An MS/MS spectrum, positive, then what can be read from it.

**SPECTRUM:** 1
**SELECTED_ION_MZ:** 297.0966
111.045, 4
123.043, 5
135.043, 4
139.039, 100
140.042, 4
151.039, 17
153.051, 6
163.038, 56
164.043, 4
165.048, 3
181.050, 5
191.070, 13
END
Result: Likely formula C14H16O7 ([M+H]+, ion C14H17O7+). Eluted at 1.5 min.
Ranked candidates for C14H16O7 [M+H]+: CC(=O)C(CC(=O)O)C1Oc2cc(O)cc(O)c2CC1O (0.14) | none of these (0.86)
Peaks: m/z 139.039 C7H7O3+ | m/z 151.039 C8H7O3+ | m/z 163.038 C9H7O3+ | m/z 181.050 C9H9O4+ | m/z 191.070 C11H11O3+

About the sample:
Source given for the study: food metagenome
Acquired on: maXis
Preparation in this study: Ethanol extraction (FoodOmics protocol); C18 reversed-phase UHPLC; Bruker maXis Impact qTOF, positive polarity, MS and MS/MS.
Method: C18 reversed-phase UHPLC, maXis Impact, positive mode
Material: Pu'er tea
Extract: ethanol
Data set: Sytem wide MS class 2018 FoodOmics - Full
